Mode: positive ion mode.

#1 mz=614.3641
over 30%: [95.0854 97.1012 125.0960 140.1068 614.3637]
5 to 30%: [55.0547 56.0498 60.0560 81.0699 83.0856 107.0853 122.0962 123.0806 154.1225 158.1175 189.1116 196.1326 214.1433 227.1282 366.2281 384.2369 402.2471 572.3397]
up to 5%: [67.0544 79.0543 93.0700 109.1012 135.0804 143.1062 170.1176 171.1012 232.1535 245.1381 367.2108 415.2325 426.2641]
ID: Tentative formulas, best first: C30H52N3O10+ 0.57. If right, neutral C30H51N3O10, [M+H]+. Assuming C30H52N3O10+: assigned ions: 402.2471 C20H36NO7+, 384.2369 C20H34NO6+, 367.2108 C20H31O6+, 366.2281 C20H32NO5+, 245.1381 C12H21O5+, 227.1282 C12H19O4+, 214.1433 C11H20NO3+, 196.1326 C11H18NO2+, 189.1116 C9H17O4+, 171.1012 C9H15O3+, 170.1176 C9H16NO2+, 158.1175 C8H16NO2+, 154.1225 C9H16NO+, 140.1068 C8H14NO+, 135.0804 C9H11O+, 123.0806 C8H11O+, 122.0962 C8H12N+, 109.1012 C8H13+, 107.0853 C8H11+, 97.1012 C7H13+, 95.0854 C7H11+, 83.0856 C6H11+, 81.0699 C6H9+, 79.0543 C6H7+, 67.0544 C5H7+, 56.0498 C3H6N+, 55.0547 C4H7+. RT 4.2 min.

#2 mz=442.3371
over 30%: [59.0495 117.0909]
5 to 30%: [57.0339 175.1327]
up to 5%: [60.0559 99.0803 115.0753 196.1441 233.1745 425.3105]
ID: Likely PPG (7), CC(O)COC(C)COC(C)COC(C)COC(C)COC(C)COC(C)CO (C21H44O8, [M+NH4]+). Confidence 0.86. RT 4.2 min.
Chance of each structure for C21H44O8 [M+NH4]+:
- PPG (7), CC(O)COC(C)COC(C)COC(C)COC(C)COC(C)COC(C)CO 86%
- CC(O)COCC(C)OCC(C)OCC(C)OCC(C)OCC(C)OCC(C)O 3%
- not listed 11%
Peaks:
- 175.1327 C9H19O3+
- 117.0909 C6H13O2+
- 59.0495 C3H7O+
- 57.0339 C3H5O+

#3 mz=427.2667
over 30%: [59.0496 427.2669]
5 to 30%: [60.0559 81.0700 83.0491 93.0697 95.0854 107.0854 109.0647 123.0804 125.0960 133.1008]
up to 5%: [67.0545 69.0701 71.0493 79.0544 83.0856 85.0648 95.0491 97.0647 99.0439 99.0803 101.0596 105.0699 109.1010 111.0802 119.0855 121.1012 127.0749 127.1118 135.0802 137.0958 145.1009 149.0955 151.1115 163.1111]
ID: Low-mass fragments fit 163.1111 C11H15O+, 151.1115 C10H15O+, 149.0955 C10H13O+, 145.1009 C11H13+, 137.0958 C9H13O+, 135.0802 C9H11O+, 133.1008 C10H13+, 127.1118 C8H15O+, 127.0749 C7H11O2+, 123.0804 C8H11O+, 121.1012 C9H13+, 119.0855 C9H11+, 111.0802 C7H11O+, 109.1010 C8H13+, 109.0647 C7H9O+, 107.0854 C8H11+, 105.0699 C8H9+, 101.0596 C5H9O2+, 99.0803 C6H11O+, 99.0439 C5H7O2+, 97.0647 C6H9O+, 95.0854 C7H11+, 95.0491 C6H7O+, 93.0697 C7H9+, 85.0648 C5H9O+, 83.0856 C6H11+, 83.0491 C5H7O+, 81.0700 C6H9+, 79.0544 C6H7+, 71.0493 C4H7O+, 69.0701 C5H9+, 67.0545 C5H7+, 59.0496 C3H7O+. RT 4.2 min.

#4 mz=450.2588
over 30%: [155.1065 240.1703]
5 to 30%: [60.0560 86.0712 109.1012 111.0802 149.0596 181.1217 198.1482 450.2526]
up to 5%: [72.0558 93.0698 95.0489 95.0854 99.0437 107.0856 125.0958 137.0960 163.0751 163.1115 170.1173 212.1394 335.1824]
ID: Low-mass fragments fit 155.1065 C9H15O2+, 111.0802 C7H11O+, 109.1012 C8H13+, 86.0712 C3H8N3+. Tentative formulas, best first: C23H36N3O6+ 0.15. RT 4.2 min.

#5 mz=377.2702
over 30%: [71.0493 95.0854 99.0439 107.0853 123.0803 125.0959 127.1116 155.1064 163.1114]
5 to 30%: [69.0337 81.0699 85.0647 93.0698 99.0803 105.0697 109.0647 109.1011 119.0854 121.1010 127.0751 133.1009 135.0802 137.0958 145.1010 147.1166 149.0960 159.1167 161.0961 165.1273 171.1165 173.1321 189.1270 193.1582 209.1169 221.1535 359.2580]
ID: Low-mass fragments fit 173.1321 C13H17+, 171.1165 C13H15+, 165.1273 C11H17O+, 163.1114 C11H15O+, 159.1167 C12H15+, 155.1064 C9H15O2+, 149.0960 C10H13O+, 147.1166 C11H15+, 145.1010 C11H13+, 137.0958 C9H13O+, 135.0802 C9H11O+, 133.1009 C10H13+, 127.1116 C8H15O+, 127.0751 C7H11O2+, 123.0803 C8H11O+, 121.1010 C9H13+, 119.0854 C9H11+, 109.1011 C8H13+, 109.0647 C7H9O+, 107.0853 C8H11+, 105.0697 C8H9+, 99.0803 C6H11O+, 99.0439 C5H7O2+, 95.0854 C7H11+, 93.0698 C7H9+, 85.0647 C5H9O+, 81.0699 C6H9+, 71.0493 C4H7O+, 69.0337 C4H5O+. RT 4.3 min.

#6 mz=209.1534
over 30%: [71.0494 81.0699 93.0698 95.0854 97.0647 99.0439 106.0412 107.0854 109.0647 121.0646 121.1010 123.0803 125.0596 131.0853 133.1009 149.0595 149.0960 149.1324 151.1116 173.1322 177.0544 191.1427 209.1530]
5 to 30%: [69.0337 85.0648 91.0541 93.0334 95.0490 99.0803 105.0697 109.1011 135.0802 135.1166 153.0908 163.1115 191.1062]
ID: C13H21O2+; most likely C13H20O2 as [M+H]+. No structure assigned. Confidence 0.84. RT 4.3 min.
Peaks:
- 209.1530 C13H21O2+ (precursor)
- 191.1427 C13H19O+ (H2O lost)
- 173.1322 C13H17+ (2 H2O lost)
- 163.1115 C11H15O+ (C2H6O lost)
- 153.0908 C9H13O2+ (C4H8 lost)
- 151.1116 C10H15O+ (C3H6O lost)
- 149.1324 C11H17+ (C2H4O2 lost)
- 149.0960 C10H13O+ (C3H8O lost)
- 135.1166 C10H15+ (C3H6O2 lost)
- 135.0802 C9H11O+ (C4H10O lost)
- 133.1009 C10H13+ (C3H8O2 lost)
- 131.0853 C10H11+ (C3H10O2 lost)
- 125.0596 C7H9O2+ (C6H12 lost)
- 123.0803 C8H11O+ (C5H10O lost)
- 121.1010 C9H13+ (C4H8O2 lost)
- 121.0646 C8H9O+ (C5H12O lost)
- 109.1011 C8H13+
- 109.0647 C7H9O+
- 107.0854 C8H11+
- 106.0412 C7H6O+•
- 105.0697 C8H9+
- 99.0803 C6H11O+
- 99.0439 C5H7O2+
- 97.0647 C6H9O+
- 95.0854 C7H11+
- 95.0490 C6H7O+
- 93.0698 C7H9+
- 93.0334 C6H5O+
- 91.0541 C7H7+
- 85.0648 C5H9O+
- 81.0699 C6H9+
- 71.0494 C4H7O+
- 69.0337 C4H5O+

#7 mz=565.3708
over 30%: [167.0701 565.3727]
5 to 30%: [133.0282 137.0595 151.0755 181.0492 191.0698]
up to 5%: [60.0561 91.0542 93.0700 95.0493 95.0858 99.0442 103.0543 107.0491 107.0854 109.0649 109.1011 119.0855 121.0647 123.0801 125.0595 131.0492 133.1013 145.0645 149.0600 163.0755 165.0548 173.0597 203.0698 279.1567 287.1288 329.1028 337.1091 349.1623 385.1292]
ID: Low-mass fragments fit 167.0701 C9H11O3+, 151.0755 C9H11O2+, 137.0595 C8H9O2+, 133.1013 C10H13+, 125.0595 C7H9O2+, 123.0801 C8H11O+, 121.0647 C8H9O+, 119.0855 C9H11+, 109.1011 C8H13+, 109.0649 C7H9O+, 107.0854 C8H11+, 107.0491 C7H7O+, 103.0543 C8H7+, 99.0442 C5H7O2+, 95.0858 C7H11+, 95.0493 C6H7O+, 93.0700 C7H9+, 91.0542 C7H7+. Tentative formulas, best first: C30H54NaO8+ 0.24; C36H53O3S+ 0.15. RT 4.3 min.

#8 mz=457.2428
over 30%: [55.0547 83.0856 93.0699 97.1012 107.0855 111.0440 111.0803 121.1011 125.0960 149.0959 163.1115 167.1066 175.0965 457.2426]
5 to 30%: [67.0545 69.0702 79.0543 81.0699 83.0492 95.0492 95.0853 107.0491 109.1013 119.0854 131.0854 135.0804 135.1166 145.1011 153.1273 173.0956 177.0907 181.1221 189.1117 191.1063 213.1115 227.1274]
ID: Ion formula probably C23H37O9+. Confidence 0.56. RT 4.3 min.
Peaks:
- 457.2426 C23H37O9+ (precursor)
- 227.1274 C12H19O4+
- 213.1115 C11H17O4+
- 191.1063 C12H15O2+
- 189.1117 C9H17O4+
- 181.1221 C11H17O2+
- 177.0907 C11H13O2+
- 175.0965 C8H15O4+
- 173.0956 C12H13O+
- 167.1066 C10H15O2+
- 163.1115 C11H15O+
- 153.1273 C10H17O+
- 149.0959 C10H13O+
- 145.1011 C11H13+
- 135.1166 C10H15+
- 135.0804 C9H11O+
- 131.0854 C10H11+
- 121.1011 C9H13+
- 119.0854 C9H11+
- 111.0803 C7H11O+
- 111.0440 C6H7O2+
- 109.1013 C8H13+
- 107.0855 C8H11+
- 107.0491 C7H7O+
- 97.1012 C7H13+
- 95.0853 C7H11+
- 95.0492 C6H7O+
- 93.0699 C7H9+
- 83.0856 C6H11+
- 83.0492 C5H7O+
- 81.0699 C6H9+
- 79.0543 C6H7+
- 69.0702 C5H9+
- 67.0545 C5H7+
- 55.0547 C4H7+

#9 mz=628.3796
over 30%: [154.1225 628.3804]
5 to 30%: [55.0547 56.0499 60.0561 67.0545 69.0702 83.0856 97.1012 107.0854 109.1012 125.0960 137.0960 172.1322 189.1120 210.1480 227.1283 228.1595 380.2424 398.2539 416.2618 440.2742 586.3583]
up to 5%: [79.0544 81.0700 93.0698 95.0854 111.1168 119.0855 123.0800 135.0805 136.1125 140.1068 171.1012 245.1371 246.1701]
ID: Low-mass fragments fit 154.1225 C9H16NO+, 137.0960 C9H13O+, 109.1012 C8H13+, 107.0854 C8H11+, 97.1012 C7H13+, 83.0856 C6H11+, 69.0702 C5H9+, 67.0545 C5H7+, 56.0499 C3H6N+. Tentative formulas, best first: C31H54N3O10+ 0.36. RT 4.3 min.

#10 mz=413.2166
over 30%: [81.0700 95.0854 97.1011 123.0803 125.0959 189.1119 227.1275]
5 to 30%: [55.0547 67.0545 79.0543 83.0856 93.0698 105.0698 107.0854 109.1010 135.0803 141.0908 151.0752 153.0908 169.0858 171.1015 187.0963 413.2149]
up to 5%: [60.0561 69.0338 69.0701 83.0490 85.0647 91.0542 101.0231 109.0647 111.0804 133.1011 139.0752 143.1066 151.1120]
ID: Ion formula probably C21H33O8+. This ion alone may not settle the call. Confidence 0.81. RT 4.3 min.
Peaks:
- 413.2149 C21H33O8+ (precursor)
- 227.1275 C12H19O4+
- 189.1119 C9H17O4+
- 187.0963 C9H15O4+
- 171.1015 C9H15O3+
- 169.0858 C9H13O3+
- 153.0908 C9H13O2+
- 151.0752 C9H11O2+
- 143.1066 C8H15O2+
- 141.0908 C8H13O2+
- 139.0752 C8H11O2+
- 135.0803 C9H11O+
- 123.0803 C8H11O+
- 111.0804 C7H11O+
- 109.1010 C8H13+
- 107.0854 C8H11+
- 105.0698 C8H9+
- 101.0231 C4H5O3+
- 97.1011 C7H13+
- 95.0854 C7H11+
- 93.0698 C7H9+
- 83.0856 C6H11+
- 81.0700 C6H9+
- 79.0543 C6H7+
- 69.0338 C4H5O+
- 67.0545 C5H7+
- 55.0547 C4H7+

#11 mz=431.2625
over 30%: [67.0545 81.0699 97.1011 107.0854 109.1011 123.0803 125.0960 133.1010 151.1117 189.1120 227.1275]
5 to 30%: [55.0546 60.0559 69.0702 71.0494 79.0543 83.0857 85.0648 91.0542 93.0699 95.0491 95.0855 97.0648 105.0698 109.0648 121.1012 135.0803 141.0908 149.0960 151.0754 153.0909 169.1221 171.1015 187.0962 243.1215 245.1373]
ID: Ion formula probably C22H39O8+. Confidence 0.83. RT 4.3 min.
Peaks:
- 245.1373 C12H21O5+
- 243.1215 C12H19O5+
- 227.1275 C12H19O4+
- 189.1120 C9H17O4+
- 187.0962 C9H15O4+
- 171.1015 C9H15O3+
- 169.1221 C10H17O2+
- 153.0909 C9H13O2+
- 151.1117 C10H15O+
- 151.0754 C9H11O2+
- 149.0960 C10H13O+
- 141.0908 C8H13O2+
- 135.0803 C9H11O+
- 133.1010 C10H13+
- 123.0803 C8H11O+
- 121.1012 C9H13+
- 109.1011 C8H13+
- 109.0648 C7H9O+
- 107.0854 C8H11+
- 105.0698 C8H9+
- 97.1011 C7H13+
- 97.0648 C6H9O+
- 95.0855 C7H11+
- 95.0491 C6H7O+
- 93.0699 C7H9+
- 91.0542 C7H7+
- 85.0648 C5H9O+
- 83.0857 C6H11+
- 81.0699 C6H9+
- 79.0543 C6H7+
- 71.0494 C4H7O+
- 69.0702 C5H9+
- 67.0545 C5H7+
- 55.0546 C4H7+

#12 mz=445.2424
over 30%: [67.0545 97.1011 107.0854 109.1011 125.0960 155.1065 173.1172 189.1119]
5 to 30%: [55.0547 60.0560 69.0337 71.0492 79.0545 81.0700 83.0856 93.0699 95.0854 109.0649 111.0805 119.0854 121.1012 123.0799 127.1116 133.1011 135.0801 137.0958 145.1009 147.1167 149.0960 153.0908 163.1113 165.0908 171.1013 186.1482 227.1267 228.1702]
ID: C22H37O9+; most likely C22H36O9 as [M+H]+. No structure assigned. Confidence 0.71. RT 4.4 min.
Peaks:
- 227.1267 C12H19O4+
- 189.1119 C9H17O4+
- 173.1172 C9H17O3+
- 171.1013 C9H15O3+
- 165.0908 C10H13O2+
- 163.1113 C11H15O+
- 155.1065 C9H15O2+
- 153.0908 C9H13O2+
- 149.0960 C10H13O+
- 147.1167 C11H15+
- 145.1009 C11H13+
- 137.0958 C9H13O+
- 135.0801 C9H11O+
- 133.1011 C10H13+
- 127.1116 C8H15O+
- 123.0799 C8H11O+
- 121.1012 C9H13+
- 119.0854 C9H11+
- 111.0805 C7H11O+
- 109.1011 C8H13+
- 109.0649 C7H9O+
- 107.0854 C8H11+
- 97.1011 C7H13+
- 95.0854 C7H11+
- 93.0699 C7H9+
- 83.0856 C6H11+
- 81.0700 C6H9+
- 79.0545 C6H7+
- 71.0492 C4H7O+
- 69.0337 C4H5O+
- 67.0545 C5H7+
- 55.0547 C4H7+

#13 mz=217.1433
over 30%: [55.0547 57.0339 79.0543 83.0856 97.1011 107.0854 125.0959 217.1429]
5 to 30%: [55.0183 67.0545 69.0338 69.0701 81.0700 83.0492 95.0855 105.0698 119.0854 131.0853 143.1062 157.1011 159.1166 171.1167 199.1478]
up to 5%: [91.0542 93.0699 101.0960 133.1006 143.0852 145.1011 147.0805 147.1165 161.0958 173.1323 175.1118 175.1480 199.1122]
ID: A weak lead: MG 8:0;O, C11H22O5, [M+H-H2O]+. Confidence 0.92. RT 4.4 min.
Peaks:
- 217.1429 C11H21O4+ (precursor)
- 145.1011 C11H13+ (H8O4 lost)
- 143.1062 C8H15O2+ (C3H6O2 lost)
- 133.1006 C10H13+ (CH8O4 lost)
- 131.0853 C10H11+ (CH10O4 lost)
- 119.0854 C9H11+ (C2H10O4 lost)
- 107.0854 C8H11+
- 105.0698 C8H9+
- 97.1011 C7H13+
- 95.0855 C7H11+
- 83.0856 C6H11+
- 83.0492 C5H7O+
- 81.0700 C6H9+
- 79.0543 C6H7+
- 69.0701 C5H9+
- 69.0338 C4H5O+
- 67.0545 C5H7+
- 57.0339 C3H5O+
- 55.0547 C4H7+
- 55.0183 C3H3O+

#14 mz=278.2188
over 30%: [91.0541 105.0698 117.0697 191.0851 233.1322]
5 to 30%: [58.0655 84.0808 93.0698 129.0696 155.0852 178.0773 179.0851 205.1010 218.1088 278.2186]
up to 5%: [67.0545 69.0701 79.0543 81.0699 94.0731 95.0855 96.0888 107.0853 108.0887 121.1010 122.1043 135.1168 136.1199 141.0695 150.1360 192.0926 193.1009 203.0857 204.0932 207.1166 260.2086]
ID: Low-mass fragments fit 84.0808 C5H10N+, 58.0655 C3H8N+. RT 4.4 min.

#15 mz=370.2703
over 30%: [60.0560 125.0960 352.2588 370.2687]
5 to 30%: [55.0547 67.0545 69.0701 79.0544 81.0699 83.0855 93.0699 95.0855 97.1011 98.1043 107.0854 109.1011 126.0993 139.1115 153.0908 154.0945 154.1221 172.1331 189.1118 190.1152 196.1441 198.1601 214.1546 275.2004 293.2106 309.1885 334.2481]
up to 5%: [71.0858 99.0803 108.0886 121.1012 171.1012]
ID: Ion formula probably C19H36N3O4+. Confidence 0.71. RT 4.5 min.
Peaks:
- 370.2687 C19H36N3O4+ (precursor)
- 352.2588 C19H34N3O3+ (H2O lost)
- 334.2481 C19H32N3O2+ (2 H2O lost)
- 293.2106 C18H29O3+ (CH7N3O lost)
- 275.2004 C18H27O2+ (CH9N3O2 lost)
- 214.1546 C10H20N3O2+
- 198.1601 C10H20N3O+
- 196.1441 C10H18N3O+
- 189.1118 C9H17O4+
- 172.1331 C9H18NO2+
- 171.1012 C9H15O3+
- 154.1221 C9H16NO+
- 153.0908 C9H13O2+
- 139.1115 C9H15O+
- 121.1012 C9H13+
- 109.1011 C8H13+
- 107.0854 C8H11+
- 99.0803 C6H11O+
- 97.1011 C7H13+
- 95.0855 C7H11+
- 93.0699 C7H9+
- 83.0855 C6H11+
- 81.0699 C6H9+
- 79.0544 C6H7+
- 71.0858 C5H11+
- 69.0701 C5H9+
- 67.0545 C5H7+
- 55.0547 C4H7+

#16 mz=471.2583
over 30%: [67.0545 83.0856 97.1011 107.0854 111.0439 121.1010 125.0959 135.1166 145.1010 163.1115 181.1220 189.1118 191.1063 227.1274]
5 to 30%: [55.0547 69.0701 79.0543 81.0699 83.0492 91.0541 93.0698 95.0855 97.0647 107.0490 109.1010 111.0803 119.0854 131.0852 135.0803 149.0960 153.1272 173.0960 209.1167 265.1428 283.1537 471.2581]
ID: Ion formula probably C24H39O9+. Confidence 0.88. RT 4.5 min.
Peaks:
- 471.2581 C24H39O9+ (precursor)
- 283.1537 C15H23O5+
- 265.1428 C15H21O4+
- 227.1274 C12H19O4+
- 209.1167 C12H17O3+
- 191.1063 C12H15O2+
- 189.1118 C9H17O4+
- 181.1220 C11H17O2+
- 173.0960 C12H13O+
- 163.1115 C11H15O+
- 153.1272 C10H17O+
- 149.0960 C10H13O+
- 145.1010 C11H13+
- 135.1166 C10H15+
- 135.0803 C9H11O+
- 131.0852 C10H11+
- 121.1010 C9H13+
- 119.0854 C9H11+
- 111.0803 C7H11O+
- 111.0439 C6H7O2+
- 109.1010 C8H13+
- 107.0854 C8H11+
- 107.0490 C7H7O+
- 97.1011 C7H13+
- 97.0647 C6H9O+
- 95.0855 C7H11+
- 93.0698 C7H9+
- 91.0541 C7H7+
- 83.0856 C6H11+
- 83.0492 C5H7O+
- 81.0699 C6H9+
- 79.0543 C6H7+
- 69.0701 C5H9+
- 67.0545 C5H7+
- 55.0547 C4H7+

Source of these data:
Source given for the study: environmental samples
Mass spectrometer: Q Exactive
This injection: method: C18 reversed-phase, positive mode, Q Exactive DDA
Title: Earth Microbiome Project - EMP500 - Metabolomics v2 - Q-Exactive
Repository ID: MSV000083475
